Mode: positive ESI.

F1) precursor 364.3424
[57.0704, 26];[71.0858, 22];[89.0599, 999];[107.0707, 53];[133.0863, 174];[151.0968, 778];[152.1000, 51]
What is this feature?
[M+NH4]+ of C20H42O4; a weak lead is 2-[2-(2-tetradecoxyethoxy)ethoxy]ethanol, CCCCCCCCCCCCCCOCCOCCOCCO or something close to it. Likely class: Organooxygen compounds. Confidence 0.59. Retention 7.1 min.
Peak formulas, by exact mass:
- m/z 151.0968 C6H15O4+
- m/z 107.0707 C4H11O3+
Chance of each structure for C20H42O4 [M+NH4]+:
- 2-[2-(2-tetradecoxyethoxy)ethoxy]ethanol, CCCCCCCCCCCCCCOCCOCCOCCO, p=0.59
- other, p=0.41

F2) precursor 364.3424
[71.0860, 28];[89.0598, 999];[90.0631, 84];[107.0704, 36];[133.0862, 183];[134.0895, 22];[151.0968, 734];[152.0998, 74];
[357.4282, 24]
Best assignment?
[M+NH4]+ of C20H42O4; a weak lead is 2-[2-(2-tetradecoxyethoxy)ethoxy]ethanol, CCCCCCCCCCCCCCOCCOCCOCCO or something close to it. Likely class: Organooxygen compounds. Confidence 0.59. Retention 7.1 min.
Peak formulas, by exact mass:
- m/z 151.0968 C6H15O4+
Chance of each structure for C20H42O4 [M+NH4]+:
- 2-[2-(2-tetradecoxyethoxy)ethoxy]ethanol, CCCCCCCCCCCCCCOCCOCCOCCO, p=0.59
- other, p=0.41

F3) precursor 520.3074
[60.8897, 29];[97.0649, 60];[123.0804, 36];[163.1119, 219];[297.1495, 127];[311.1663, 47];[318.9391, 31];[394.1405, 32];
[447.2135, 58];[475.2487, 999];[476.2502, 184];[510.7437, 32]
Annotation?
By mass alone: 163.1119 C11H15O+, 97.0649 C6H9O+. Ranked ion formulas (unconfirmed): C32H42NO5+, score 0.10. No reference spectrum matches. Retention 7.1 min.

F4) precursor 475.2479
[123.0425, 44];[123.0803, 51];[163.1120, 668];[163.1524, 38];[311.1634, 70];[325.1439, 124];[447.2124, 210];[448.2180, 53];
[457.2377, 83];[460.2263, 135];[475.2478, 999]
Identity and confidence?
Losses from the precursor: H2O to 457.2377. By mass alone: 163.1120 C11H15O+, 123.0803 C8H11O+. No confident formula. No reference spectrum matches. Retention 7.1 min.

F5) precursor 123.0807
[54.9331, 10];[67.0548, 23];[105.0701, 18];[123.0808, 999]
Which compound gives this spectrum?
Likely formula C8H10O ([M+H]+, ion C8H11O+). Confidence 0.75. Retention 7.2 min.
Peak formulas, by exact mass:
- m/z 123.0808 precursor
- m/z 105.0701 C8H9+ (loss of H2O)
- m/z 67.0548 C5H7+ (loss of C3H4O)
Chance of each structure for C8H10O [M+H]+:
- octa-1,7-dien-5-yn-3-ol, C=CC#CCC(O)C=C, p=0.05
- 2-cyclopent-2-en-1-ylprop-2-enal, C=C(C=O)C1C=CCC1, p=0.05
- other, p=0.90

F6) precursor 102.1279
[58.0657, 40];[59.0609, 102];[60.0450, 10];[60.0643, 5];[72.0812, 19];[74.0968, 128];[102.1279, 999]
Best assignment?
Likely Triethylamine, CCN(CC)CC (C6H15N, [M+H]+). Likely class: Organonitrogen compounds. Confidence 0.79. Retention 7.2 min.
Peak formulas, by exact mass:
- m/z 102.1279 precursor
- m/z 74.0968 C4H12N+ (loss of C2H4)
- m/z 72.0812 C4H10N+ (loss of C2H6)
- m/z 58.0657 C3H8N+ (loss of C3H8)
Chance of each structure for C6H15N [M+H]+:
- Triethylamine, CCN(CC)CC, p=0.79
- other, p=0.21

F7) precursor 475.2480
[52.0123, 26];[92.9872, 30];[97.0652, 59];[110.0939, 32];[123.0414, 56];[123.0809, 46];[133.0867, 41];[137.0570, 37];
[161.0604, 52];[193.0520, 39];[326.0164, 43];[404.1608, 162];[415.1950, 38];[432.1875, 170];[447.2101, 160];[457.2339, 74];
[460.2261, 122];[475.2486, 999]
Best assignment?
By mass alone: 133.0867 C6H13O3+, 123.0809 C8H11O+, 97.0652 C6H9O+. Commonly read as 133.0867 (polyethylene glycol unit), though other structures fit. No confident formula. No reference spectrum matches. Retention 7.2 min.

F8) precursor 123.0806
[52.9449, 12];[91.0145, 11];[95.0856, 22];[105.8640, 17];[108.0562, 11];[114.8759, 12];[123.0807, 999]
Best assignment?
Best ion formula, uncertain: C8H11O+. Retention 7.2 min.

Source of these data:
Sample origin: Homo sapiens
Instrument: Q Exactive
Study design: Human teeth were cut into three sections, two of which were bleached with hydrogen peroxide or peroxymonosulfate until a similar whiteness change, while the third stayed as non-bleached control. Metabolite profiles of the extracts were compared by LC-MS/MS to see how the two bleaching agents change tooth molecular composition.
Treatment: peroxymonosulfate bleaching
Method: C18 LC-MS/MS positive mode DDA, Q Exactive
Material: tooth crown (enamel and dentin)
Project: phase 3 300 human teeth samples
